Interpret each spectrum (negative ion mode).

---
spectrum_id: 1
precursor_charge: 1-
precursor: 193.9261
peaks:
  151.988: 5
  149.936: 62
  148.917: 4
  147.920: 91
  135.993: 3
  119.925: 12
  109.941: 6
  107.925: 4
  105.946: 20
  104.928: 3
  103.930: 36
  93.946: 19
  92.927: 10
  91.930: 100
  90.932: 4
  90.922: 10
Likely inorganic or metal-containing ion. Confidence 0.80. RT = 659 s Collision energy 21.5.

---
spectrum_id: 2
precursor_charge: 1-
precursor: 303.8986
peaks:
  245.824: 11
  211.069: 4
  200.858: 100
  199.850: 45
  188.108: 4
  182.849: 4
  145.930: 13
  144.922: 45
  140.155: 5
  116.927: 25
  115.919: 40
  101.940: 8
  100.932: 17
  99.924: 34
Likely inorganic or metal-containing ion. Confidence 0.80. RT = 659 s Collision energy 21.5.

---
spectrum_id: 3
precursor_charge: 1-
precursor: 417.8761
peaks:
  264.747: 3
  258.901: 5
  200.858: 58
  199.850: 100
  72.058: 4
Likely inorganic or metal-containing ion. Confidence 0.80. RT = 659 s Collision energy 21.5.

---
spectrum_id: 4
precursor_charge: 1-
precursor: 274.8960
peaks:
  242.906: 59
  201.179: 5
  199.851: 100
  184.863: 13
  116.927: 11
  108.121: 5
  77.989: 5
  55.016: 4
Likely inorganic or metal-containing ion. Confidence 0.80. RT = 659 s Collision energy 21.5.

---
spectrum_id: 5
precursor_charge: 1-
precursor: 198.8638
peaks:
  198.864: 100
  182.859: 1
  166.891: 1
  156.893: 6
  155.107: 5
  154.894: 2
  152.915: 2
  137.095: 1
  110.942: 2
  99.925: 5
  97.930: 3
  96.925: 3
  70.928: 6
Likely inorganic or metal-containing ion. Confidence 0.80. The spectrum may be mixed. RT = 659 s Collision energy 21.5.

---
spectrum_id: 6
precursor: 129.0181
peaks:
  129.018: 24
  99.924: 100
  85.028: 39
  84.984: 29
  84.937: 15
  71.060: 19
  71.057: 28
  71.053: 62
Likely inorganic or metal-containing ion. A better scan would help confirm this. Confidence 0.78. The spectrum may be mixed. RT = 660 s Collision energy 21.5.

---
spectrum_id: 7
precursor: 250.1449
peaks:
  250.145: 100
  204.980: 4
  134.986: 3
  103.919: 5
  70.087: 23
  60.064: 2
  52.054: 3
Likely inorganic or metal-containing ion. A better scan would help confirm this. Confidence 0.78. RT = 661 s Collision energy 21.5.

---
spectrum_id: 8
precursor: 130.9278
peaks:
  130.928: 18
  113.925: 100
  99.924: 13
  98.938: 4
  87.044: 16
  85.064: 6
Likely inorganic or metal-containing ion. Confidence 0.80. RT = 662 s Collision energy 21.5.

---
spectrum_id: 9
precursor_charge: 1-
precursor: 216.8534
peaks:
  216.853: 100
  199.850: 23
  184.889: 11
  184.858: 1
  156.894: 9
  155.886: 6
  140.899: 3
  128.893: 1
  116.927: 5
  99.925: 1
Likely inorganic or metal-containing ion. Confidence 0.80. RT = 662 s Collision energy 21.5.

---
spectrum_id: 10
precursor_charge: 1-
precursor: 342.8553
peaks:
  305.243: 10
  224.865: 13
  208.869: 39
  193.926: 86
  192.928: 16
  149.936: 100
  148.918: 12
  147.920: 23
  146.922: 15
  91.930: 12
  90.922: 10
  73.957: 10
Likely inorganic or metal-containing ion. Confidence 0.80. RT = 663 s Collision energy 21.5.

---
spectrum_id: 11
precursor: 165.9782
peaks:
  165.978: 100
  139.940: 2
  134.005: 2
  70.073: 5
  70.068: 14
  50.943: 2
Likely inorganic or metal-containing ion. A better scan would help confirm this. Confidence 0.78. RT = 663 s Collision energy 21.5.

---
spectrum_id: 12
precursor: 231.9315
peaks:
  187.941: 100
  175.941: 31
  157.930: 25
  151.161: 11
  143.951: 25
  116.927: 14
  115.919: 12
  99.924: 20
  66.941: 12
Likely inorganic or metal-containing ion. Confidence 0.80. RT = 663 s Collision energy 21.5.

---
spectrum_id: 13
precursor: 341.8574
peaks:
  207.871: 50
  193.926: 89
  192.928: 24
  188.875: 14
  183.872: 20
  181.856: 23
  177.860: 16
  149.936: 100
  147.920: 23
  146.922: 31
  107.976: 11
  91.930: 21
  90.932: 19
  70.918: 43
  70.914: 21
Likely inorganic or metal-containing ion. Confidence 0.80. RT = 663 s Collision energy 21.5.

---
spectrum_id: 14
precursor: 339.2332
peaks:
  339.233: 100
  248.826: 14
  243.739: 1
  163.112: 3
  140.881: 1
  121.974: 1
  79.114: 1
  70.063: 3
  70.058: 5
Composition C23H31O2-; not identified further. A better scan would help confirm this. RT = 664 s Collision energy 21.5.

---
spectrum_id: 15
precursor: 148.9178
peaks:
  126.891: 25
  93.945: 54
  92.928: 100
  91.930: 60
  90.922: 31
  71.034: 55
Likely inorganic or metal-containing ion. Confidence 0.80. RT = 664 s Collision energy 21.5.

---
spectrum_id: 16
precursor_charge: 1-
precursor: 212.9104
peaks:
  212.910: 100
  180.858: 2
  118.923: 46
Likely inorganic or metal-containing ion. Confidence 0.80. RT = 665 s Collision energy 21.5.

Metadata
Species: Solanum lycopersicum
Instrument: Thermo Q Exactive Plus Orbitrap
Treatment: control (no waterlogging)
Strain: Moneymaker
Extract: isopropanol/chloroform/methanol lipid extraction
Material: roots
Method: C30 reversed phase, negative mode
Data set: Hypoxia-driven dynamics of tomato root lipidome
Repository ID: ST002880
